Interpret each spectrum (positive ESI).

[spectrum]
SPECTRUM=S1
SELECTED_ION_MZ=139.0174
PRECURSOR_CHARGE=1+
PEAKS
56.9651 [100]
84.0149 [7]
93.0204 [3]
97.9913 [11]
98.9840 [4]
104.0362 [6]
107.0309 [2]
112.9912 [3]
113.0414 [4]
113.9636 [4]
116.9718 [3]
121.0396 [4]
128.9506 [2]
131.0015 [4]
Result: Probably not a sample metabolite as such: calcium adduct ion, CaC4H7N2O+. Elutes at 295 s.

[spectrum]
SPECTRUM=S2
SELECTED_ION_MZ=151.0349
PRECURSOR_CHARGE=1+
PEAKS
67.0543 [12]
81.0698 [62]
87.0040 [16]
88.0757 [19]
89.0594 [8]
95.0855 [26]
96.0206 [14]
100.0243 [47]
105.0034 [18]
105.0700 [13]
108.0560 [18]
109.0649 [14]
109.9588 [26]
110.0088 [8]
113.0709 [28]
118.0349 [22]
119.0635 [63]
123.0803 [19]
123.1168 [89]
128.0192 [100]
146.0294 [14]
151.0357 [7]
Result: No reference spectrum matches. Formula: undetermined. By mass alone: 67.0543 C5H7+. Elutes at 298 s.

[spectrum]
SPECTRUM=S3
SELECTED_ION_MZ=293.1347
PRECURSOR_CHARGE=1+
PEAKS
95.0853 [1]
105.0334 [15] "C7H5O+"
107.0855 [1]
109.1015 [1]
122.9588 [1]
133.1013 [1]
137.0958 [1]
151.1114 [1]
172.0267 [1]
188.8963 [1]
209.1187 [1]
218.0912 [29] "C11H15NaO3+•"
219.1749 [1]
262.1182 [6] "C13H19NaO4+•"
263.1256 [1] "C13H20NaO4+"
275.1997 [1]
278.1104 [1]
293.1359 [100] "precursor"
Result: Likely formula C14H22O5 ([M+Na]+, ion C14H22NaO5+). A better scan would help confirm this. Elutes at 304 s.

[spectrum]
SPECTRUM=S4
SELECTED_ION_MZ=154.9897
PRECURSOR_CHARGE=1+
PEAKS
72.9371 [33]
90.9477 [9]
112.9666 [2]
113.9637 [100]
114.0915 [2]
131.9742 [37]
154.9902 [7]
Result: Likely inorganic or metal-containing ion. Elutes at 303 s.

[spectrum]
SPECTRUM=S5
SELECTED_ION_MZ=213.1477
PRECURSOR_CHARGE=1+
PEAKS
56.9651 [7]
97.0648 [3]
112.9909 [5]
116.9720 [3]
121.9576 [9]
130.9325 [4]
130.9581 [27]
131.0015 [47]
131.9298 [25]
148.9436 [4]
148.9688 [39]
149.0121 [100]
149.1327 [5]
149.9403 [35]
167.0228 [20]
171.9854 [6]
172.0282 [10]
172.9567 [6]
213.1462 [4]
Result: Composition C12H21O3+; not identified further. A better scan would help confirm this. Much of the strong signal is not assigned to this ion. Elutes at 303 s.

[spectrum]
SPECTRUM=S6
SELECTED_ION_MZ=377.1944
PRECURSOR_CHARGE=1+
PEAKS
67.0545 [54] "C5H7+"
81.0698 [93] "C6H9+"
93.0698 [71] "C7H9+"
95.0855 [49] "C7H11+"
107.0855 [32] "C8H11+"
135.1169 [55] "C10H15+"
149.1327 [74] "C11H17+"
159.1168 [54] "C12H15+"
161.0598 [20] "C10H9O2+"
165.0545 [100] "C9H9O3+"
175.0393 [19] "C10H7O3+"
175.0750 [18] "C11H11O2+"
177.0545 [15] "C10H9O3+"
177.1271 [48] "C12H17O+"
201.0541 [69] "C12H9O3+"
203.0701 [50] "C12H11O3+"
313.1456 [68]
313.1784 [16]
331.1525 [30]
341.1735 [59] "C21H25O4+"
359.1837 [91]
377.1904 [22]
Result: Likely formula C21H28O6 ([M+H]+, ion C21H29O6+). Elutes at 296 s.

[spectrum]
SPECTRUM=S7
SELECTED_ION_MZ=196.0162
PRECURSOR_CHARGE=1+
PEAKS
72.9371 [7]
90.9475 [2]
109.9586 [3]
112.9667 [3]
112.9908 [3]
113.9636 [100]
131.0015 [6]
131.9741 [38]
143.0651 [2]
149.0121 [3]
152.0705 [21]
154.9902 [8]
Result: Probably not a sample metabolite as such: iron adduct ion, FeC6H10N3O+. Elutes at 299 s.

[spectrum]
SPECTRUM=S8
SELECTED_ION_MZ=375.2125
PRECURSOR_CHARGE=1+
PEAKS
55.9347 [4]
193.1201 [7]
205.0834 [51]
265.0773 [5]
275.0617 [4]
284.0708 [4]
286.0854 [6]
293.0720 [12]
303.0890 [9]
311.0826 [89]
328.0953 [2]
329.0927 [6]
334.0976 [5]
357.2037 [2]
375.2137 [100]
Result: Ion formula probably C20H32NaO5+. Elutes at 302 s.

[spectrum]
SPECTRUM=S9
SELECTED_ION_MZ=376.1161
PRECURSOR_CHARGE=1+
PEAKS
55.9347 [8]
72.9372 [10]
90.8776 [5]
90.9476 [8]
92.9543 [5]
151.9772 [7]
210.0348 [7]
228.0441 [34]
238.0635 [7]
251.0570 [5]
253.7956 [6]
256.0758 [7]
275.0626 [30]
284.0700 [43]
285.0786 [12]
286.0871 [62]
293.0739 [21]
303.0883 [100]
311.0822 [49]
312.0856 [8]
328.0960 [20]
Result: Probably not a sample metabolite as such: iron adduct ion, FeC12H31NO6Cl+. Elutes at 307 s.

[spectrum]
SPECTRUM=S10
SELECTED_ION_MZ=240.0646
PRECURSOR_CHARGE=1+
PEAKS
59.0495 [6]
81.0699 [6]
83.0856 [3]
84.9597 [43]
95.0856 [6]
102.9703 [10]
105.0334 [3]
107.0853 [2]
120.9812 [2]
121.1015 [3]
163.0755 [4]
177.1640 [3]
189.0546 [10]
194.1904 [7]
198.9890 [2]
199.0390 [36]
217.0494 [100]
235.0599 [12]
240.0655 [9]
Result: Probably not a sample metabolite as such: calcium adduct ion, CaC8H14N3O3+. Elutes at 311 s.

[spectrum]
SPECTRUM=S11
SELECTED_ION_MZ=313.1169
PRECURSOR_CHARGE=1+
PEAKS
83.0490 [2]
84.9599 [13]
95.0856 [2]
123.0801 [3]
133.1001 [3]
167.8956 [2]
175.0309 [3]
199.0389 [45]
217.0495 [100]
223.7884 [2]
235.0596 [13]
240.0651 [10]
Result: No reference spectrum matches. Ranked ion formulas (unconfirmed): C17H17N2O4+ (65% of fragment height). The first would be C17H16N2O4 as [M+H]+. Under C17H17N2O4+: assigned ions: 240.0651 C14H10NO3+, 217.0495 C12H9O4+, 199.0389 C12H7O3+. Elutes at 308 s.

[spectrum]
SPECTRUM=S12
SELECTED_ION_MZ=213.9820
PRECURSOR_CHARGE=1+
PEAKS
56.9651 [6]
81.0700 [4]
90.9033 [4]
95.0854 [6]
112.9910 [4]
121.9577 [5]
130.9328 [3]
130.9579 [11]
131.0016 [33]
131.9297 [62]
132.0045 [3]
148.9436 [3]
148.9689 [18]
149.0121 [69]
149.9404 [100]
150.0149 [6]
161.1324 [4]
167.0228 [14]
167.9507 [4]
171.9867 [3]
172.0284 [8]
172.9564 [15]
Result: Likely inorganic or metal-containing ion. Elutes at 297 s.

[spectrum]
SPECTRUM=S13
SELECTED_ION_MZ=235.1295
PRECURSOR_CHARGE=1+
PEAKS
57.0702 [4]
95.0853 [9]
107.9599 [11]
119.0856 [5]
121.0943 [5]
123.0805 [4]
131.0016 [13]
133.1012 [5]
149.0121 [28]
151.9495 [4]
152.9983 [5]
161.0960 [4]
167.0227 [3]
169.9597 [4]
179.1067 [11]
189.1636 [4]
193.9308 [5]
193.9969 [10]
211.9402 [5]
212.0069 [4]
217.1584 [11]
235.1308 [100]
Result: Ion formula probably C12H20NaO3+. The call may need more than this one scan. Elutes at 300 s.

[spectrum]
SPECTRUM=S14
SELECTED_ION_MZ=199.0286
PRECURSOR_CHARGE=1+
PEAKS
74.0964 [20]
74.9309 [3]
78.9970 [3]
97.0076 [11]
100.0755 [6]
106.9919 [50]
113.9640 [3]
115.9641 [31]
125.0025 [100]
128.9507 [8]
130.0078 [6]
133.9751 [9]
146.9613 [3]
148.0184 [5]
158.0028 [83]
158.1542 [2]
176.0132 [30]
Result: Likely inorganic or metal-containing ion. A better scan would help confirm this. Elutes at 297 s.

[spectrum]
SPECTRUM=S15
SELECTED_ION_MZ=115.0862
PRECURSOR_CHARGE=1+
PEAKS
56.0498 [3] "C3H6N+"
58.0654 [20] "C3H8N+"
87.0916 [14] "C4H11N2+"
115.0865 [100] "precursor"
Result: Tentatively 1,3-Dimethyl-2-imidazolidinone, CN1CCN(C)C1=O (C5H10N2O, [M+H]+). Elutes at 309 s.
Chance of each structure for C5H10N2O [M+H]+: 1,3-Dimethyl-2-imidazolidinone, CN1CCN(C)C1=O 68% | 1-methylpiperazin-2-one, CN1CCNCC1=O 7% | other 25%

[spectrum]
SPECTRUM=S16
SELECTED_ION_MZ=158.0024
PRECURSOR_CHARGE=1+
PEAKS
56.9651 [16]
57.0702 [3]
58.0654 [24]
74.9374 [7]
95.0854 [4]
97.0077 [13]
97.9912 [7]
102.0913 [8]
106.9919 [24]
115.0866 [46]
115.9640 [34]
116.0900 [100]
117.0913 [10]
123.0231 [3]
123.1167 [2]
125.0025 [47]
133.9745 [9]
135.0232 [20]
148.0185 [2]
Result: Probably not a sample metabolite as such: calcium adduct ion, CaC6H4N3+. Elutes at 293 s.

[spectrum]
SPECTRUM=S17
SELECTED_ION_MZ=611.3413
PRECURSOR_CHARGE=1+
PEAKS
108.0810 [3]
150.0913 [22] "C9H12NO+"
168.1018 [100] "C9H14NO2+"
233.1637 [2]
275.1748 [23] "C16H23N2O2+"
293.1854 [29] "C16H25N2O3+"
Result: Ion formula probably C33H47N4O7+. A better scan would help confirm this. Elutes at 296 s.

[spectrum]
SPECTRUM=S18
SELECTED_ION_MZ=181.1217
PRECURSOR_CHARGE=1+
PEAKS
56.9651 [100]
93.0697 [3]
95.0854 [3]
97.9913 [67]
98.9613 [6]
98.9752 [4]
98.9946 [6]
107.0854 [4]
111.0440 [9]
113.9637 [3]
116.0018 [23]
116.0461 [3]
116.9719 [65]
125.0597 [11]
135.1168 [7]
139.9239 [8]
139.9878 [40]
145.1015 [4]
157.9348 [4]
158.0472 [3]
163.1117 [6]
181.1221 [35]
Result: Composition C11H17O2+; not identified further. Much of the strong signal is not assigned to this ion. Elutes at 300 s.

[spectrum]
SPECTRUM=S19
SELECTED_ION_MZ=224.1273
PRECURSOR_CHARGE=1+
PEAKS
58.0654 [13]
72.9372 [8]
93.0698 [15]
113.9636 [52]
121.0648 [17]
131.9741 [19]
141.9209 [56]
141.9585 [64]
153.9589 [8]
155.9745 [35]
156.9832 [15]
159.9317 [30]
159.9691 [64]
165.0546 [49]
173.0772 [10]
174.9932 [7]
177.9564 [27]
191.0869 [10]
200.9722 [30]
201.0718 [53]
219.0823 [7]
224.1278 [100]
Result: Ion formula probably C12H18NO3+. Another ion of the same compound would help confirm this. Much of the strong signal is not assigned to this ion. Elutes at 312 s.

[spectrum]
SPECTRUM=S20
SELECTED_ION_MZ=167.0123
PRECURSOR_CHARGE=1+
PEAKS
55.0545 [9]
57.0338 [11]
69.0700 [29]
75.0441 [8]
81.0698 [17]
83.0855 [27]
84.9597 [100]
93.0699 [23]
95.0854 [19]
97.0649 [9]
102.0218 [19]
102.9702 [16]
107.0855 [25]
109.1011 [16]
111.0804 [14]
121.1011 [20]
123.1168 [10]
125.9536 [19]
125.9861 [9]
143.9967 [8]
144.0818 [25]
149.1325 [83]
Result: Likely inorganic or metal-containing ion. A better scan would help confirm this. Elutes at 301 s.

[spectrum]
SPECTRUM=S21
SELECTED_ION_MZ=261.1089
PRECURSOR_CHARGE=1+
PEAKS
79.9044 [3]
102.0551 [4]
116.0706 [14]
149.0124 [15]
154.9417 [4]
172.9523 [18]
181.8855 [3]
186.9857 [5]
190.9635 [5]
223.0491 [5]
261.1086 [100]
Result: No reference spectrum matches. Formula: undetermined. By mass alone: 116.0706 C5H10NO2+, 102.0551 C4H8NO2+. Elutes at 309 s.

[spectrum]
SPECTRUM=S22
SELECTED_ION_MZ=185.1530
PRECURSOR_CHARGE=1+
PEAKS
55.0546 [23] "C4H7+"
69.0699 [63] "C5H9+"
81.0699 [30] "C6H9+"
83.0856 [74] "C6H11+"
84.9597 [67]
93.0700 [37] "C7H9+"
97.0648 [29] "C6H9O+"
97.1012 [18] "C7H13+"
107.0855 [44] "C8H11+"
109.1014 [21] "C8H13+"
111.0802 [27] "C7H11O+"
115.0867 [47]
120.9650 [38]
121.1010 [36] "C9H13+"
132.0491 [20]
143.9194 [49]
143.9811 [23]
149.0124 [24]
149.1326 [100] "C11H17+"
161.9297 [24]
163.0178 [23]
167.1429 [43] "C11H19O+"
Result: [M+H]+ of C11H20O2; probably delta-Undecalactone, CCCCCCC1CCCC(=O)O1 or a near isomer. Elutes at 293 s.
Chance of each structure: delta-Undecalactone, CCCCCCC1CCCC(=O)O1 as [M+H]+ 30% | 11-hydroxyundecanoic acid, O=C(O)CCCCCCCCCCO as [M+H-H2O]+ 6% | CCCCCCC1(C)CCC(=O)O1 as [M+H]+ 4% | other 60%

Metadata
Source: Hylobates lar
MS platform: Q Exactive
Study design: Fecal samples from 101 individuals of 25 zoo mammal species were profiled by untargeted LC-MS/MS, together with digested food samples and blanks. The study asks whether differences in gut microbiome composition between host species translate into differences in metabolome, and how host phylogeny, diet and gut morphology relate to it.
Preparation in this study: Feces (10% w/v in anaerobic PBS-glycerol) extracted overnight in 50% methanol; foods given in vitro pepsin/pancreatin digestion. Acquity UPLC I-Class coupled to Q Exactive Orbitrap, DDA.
Extract: 50% methanol
Method: LC-MS/MS, Q Exactive, DDA
Material: feces
Study: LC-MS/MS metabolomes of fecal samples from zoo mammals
Tags: Feces
